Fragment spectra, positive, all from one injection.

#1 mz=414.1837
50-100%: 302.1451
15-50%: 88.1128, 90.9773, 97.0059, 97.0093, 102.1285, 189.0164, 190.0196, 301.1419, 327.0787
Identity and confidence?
By mass alone: 102.1285 C6H16N+, 88.1128 C5H14N+. The spectrum may be mixed. Retention 429 s. Collision energy 27.5.

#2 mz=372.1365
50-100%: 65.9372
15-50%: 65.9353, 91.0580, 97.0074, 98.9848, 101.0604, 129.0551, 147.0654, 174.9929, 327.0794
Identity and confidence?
Neutral losses: C2H7N to 327.0794. By mass alone: 147.0654 C6H11O4+, 129.0551 C6H9O3+, 101.0604 C5H9O2+. The spectrum may be mixed. Retention 426 s. Collision energy 27.5.

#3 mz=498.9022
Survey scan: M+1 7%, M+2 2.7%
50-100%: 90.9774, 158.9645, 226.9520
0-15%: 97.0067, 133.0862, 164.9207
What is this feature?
Likely salt cluster ion: C7H3O10F6Na6+. Retention 428 s. Collision energy 27.5.

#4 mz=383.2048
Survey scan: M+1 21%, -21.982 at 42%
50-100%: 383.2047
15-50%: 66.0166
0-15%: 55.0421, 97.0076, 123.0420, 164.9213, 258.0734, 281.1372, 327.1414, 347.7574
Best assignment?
The ion is C18H32NaO7+. Retention 423 s. Collision energy 27.5.

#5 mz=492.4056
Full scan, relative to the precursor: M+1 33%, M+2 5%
50-100%: 57.0708 [C4H9+], 71.0864 [C5H11+], 85.1019 [C6H13+], 102.1284, 149.0237 [C8H5O3+]
15-50%: 167.0344 [C8H7O4+], 209.0816 [C11H13O4+]
0-15%: 97.0087, 270.2435 [C16H32NO2+], 288.9224
What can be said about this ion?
Best ion formula, uncertain: C30H54NO4+. Likely class: Benzene and substituted derivatives. Retention 430 s. Collision energy 27.5.

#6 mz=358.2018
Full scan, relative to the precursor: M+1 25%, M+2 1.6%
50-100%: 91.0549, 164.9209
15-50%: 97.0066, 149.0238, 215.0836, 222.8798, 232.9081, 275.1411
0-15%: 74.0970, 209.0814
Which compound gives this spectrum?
Best ion formula, uncertain: C21H28NO4+. The call may need more than this one scan. Retention 425 s. Collision energy 27.5.

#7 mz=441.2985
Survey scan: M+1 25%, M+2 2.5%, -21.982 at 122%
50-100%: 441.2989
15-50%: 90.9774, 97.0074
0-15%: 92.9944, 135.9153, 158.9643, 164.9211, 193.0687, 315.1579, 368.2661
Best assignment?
The ion is C26H42NaO4+. Retention 431 s. Collision energy 27.5.

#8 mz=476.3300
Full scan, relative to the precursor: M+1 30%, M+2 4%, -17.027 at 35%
50-100%: 347.1779 [C20H28O3P+]
15-50%: 291.1156 [C16H20O3P+], 403.2403 [C24H36O3P+ (C4H11N lost)], 407.2355
0-15%: 90.9773, 97.0082, 128.9538, 158.9645, 459.3026 [C28H44O3P+ (NH3 lost)], 463.2973
What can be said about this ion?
Tentatively bis(2,4-ditert-butylphenyl) hydrogen phosphite, CC(C)(C)c1ccc(OP(O)Oc2ccc(C(C)(C)C)cc2C(C)(C)C)c(C(C)(C)C)c1 (C28H43O3P, [M+NH4]+). Likely class: Benzene and substituted derivatives. Retention 431 s. Collision energy 27.5.
Structure candidates for C28H43O3P [M+NH4]+, most likely first: bis(2,4-ditert-butylphenyl) hydrogen phosphite, CC(C)(C)c1ccc(OP(O)Oc2ccc(C(C)(C)C)cc2C(C)(C)C)c(C(C)(C)C)c1 55%; other 45%

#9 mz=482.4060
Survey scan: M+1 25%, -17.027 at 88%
50-100%: 89.0604, 133.0863
15-50%: 149.1176 [C7H17O3+], 177.1125, 283.1759 [C12H27O7+]
0-15%: 57.0707 [C4H9+], 97.0064, 107.0709 [C4H11O3+], 158.9645, 441.2983
Identity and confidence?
Likely formula C25H52O7 ([M+NH4]+, ion C25H56NO7+). Retention 429 s. Collision energy 27.5.
Structure candidates for C25H52O7 [M+NH4]+, most likely first: CCCCCCCCCCCCCOCCOCCOCCOCCOCCOCCO 27%; CCCCCCCCCCCC(C)OCCOCCOCCOCCOCCOCCO (in silico) 8%; other 65%

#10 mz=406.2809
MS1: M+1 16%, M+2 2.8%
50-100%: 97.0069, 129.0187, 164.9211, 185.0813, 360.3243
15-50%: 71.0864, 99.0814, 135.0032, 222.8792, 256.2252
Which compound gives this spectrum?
Best ion formula, uncertain: C20H40NO7+. The call may need more than this one scan. Much of the strong signal is not assigned to this ion. Retention 423 s. Collision energy 27.5.

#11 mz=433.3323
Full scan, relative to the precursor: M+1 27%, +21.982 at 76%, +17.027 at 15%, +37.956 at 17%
50-100%: 71.0864 [C5H11+], 85.1020 [C6H13+]
15-50%: 57.0708 [C4H9+], 149.0237 [C8H5O3+]
0-15%: 97.0076, 99.1174 [C7H15+], 164.9208, 167.0342 [C8H7O4+], 209.0816 [C11H13O4+], 222.8792
What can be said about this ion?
Likely formula C27H44O4 ([M+H]+, ion C27H45O4+). Retention 431 s. Collision energy 27.5.
Structure candidates for C27H44O4 [M+H]+, most likely first: CC(C)CCCCCCCOC(=O)c1ccccc1C(=O)OCCCCCCC(C)C 14%; 2-O-decyl 1-O-nonyl benzene-1,2-dicarboxylate, CCCCCCCCCCOC(=O)c1ccccc1C(=O)OCCCCCCCCC 9%; other 77%

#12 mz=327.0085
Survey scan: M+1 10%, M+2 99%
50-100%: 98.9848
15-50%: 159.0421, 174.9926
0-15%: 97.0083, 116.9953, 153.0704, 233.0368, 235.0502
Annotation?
Best ion formula, uncertain: C9H19Cl3O4P+. Retention 428 s. Collision energy 27.5.

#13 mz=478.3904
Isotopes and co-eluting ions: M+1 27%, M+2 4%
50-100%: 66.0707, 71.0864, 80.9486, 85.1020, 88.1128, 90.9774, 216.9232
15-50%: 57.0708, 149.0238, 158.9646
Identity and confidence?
Best ion formula, uncertain: C29H52NO4+. A better scan would help confirm this. Much of the strong signal is not assigned to this ion. Retention 433 s. Collision energy 27.5.

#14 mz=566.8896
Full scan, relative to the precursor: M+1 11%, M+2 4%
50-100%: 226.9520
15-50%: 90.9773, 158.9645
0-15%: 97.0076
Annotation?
Likely inorganic or metal-containing ion. Retention 428 s. Collision energy 27.5.

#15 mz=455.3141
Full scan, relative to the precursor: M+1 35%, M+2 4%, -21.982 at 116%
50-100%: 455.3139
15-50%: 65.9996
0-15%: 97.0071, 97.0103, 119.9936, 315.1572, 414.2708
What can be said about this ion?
The ion is C27H44NaO4+. A better scan would help confirm this. Retention 433 s. Collision energy 27.5.

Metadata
Sample origin: Homo sapiens
Mass spectrometer: Thermo Q Exactive Orbitrap
Study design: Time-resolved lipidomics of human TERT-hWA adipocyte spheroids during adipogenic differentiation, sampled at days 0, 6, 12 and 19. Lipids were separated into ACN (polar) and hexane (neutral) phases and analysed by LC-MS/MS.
This injection: method: ACN phase; reversed phase C18; positive mode; treatment: adipogenic differentiation cocktail; extract: ACN phase; material: Adipocyte spheroids; strain: TERT-hWA; time: day 19
Dataset: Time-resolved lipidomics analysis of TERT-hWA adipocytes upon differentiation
